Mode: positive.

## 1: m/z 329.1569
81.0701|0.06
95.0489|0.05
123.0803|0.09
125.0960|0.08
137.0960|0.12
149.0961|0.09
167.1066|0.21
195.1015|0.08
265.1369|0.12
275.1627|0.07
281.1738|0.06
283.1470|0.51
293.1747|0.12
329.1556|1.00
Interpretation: Tentative composition C14H26NaO7+. This spectrum alone may not be enough to confirm it. Retention 201 s.

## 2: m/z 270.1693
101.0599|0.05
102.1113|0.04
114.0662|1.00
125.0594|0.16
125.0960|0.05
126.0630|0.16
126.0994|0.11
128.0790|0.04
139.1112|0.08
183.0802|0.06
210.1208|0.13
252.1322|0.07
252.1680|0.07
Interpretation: Ion formula C14H24NO4+; adduct and structure open. A better scan would help confirm this. Retention 193 s.

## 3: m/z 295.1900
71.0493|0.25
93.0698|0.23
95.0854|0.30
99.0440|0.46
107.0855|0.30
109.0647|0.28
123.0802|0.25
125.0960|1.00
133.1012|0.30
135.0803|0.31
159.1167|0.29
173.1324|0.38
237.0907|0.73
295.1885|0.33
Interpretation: Main product ions: 173.1324 C13H17+, 125.0960 C8H13O+, 99.0440 C5H7O2+. Likely formula C17H26O4 ([M+H]+, ion C17H27O4+). (p = 0.79). Retention 202 s.

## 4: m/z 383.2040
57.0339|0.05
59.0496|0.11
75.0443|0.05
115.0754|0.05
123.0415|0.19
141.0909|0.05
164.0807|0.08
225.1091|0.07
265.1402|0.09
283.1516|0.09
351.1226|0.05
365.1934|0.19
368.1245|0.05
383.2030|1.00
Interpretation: Mass differences fit H2O to 365.1934. By mass alone: 141.0909 C8H13O2+, 115.0754 C6H11O2+, 75.0443 C3H7O2+, 59.0496 C3H7O+, 57.0339 C3H5O+. No confident formula. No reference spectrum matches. Retention 198 s.

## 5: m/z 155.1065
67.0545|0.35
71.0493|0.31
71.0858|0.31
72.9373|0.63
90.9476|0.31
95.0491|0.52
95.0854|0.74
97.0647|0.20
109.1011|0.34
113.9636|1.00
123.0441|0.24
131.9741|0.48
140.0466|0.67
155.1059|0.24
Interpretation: Mass differences fit CH2O2 to 109.1011, C2H4O2 to 95.0854. Likely formula C9H14O2 ([M+H]+, ion C9H15O2+). (p = 0.83). Retention 202 s.

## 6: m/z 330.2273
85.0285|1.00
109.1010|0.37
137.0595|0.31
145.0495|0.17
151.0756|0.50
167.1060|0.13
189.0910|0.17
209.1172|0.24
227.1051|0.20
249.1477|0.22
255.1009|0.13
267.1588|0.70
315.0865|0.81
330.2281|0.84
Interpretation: Main product ions: 267.1588 C15H23O4+, 249.1477 C15H21O3+, 151.0756 C9H11O2+, 137.0595 C8H9O2+, 109.1010 C8H13+, 85.0285 C4H5O2+. Tentative composition C17H32NO5+. Class: Fatty Acyls. (p = 0.84). Retention 199 s.

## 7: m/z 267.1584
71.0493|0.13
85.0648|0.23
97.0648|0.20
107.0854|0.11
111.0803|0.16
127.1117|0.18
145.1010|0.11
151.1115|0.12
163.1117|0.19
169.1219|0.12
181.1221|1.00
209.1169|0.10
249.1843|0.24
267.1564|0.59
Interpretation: Ranked ion formulas (unconfirmed): C15H23O4+ (90% of fragment height). Assuming C15H23O4+: fragments: 181.1221 C11H17O2+, 97.0648 C6H9O+, 85.0648 C5H9O+. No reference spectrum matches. Retention 203 s.

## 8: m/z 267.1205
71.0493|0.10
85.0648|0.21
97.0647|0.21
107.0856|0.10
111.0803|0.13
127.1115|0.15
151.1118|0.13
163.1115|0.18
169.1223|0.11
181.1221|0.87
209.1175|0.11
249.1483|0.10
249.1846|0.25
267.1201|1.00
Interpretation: Tentative composition C12H20NaO5+. A better scan would help confirm this. (p = 0.78). Retention 204 s.

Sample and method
Source given for the study: environmental samples
MS platform: Q Exactive
Study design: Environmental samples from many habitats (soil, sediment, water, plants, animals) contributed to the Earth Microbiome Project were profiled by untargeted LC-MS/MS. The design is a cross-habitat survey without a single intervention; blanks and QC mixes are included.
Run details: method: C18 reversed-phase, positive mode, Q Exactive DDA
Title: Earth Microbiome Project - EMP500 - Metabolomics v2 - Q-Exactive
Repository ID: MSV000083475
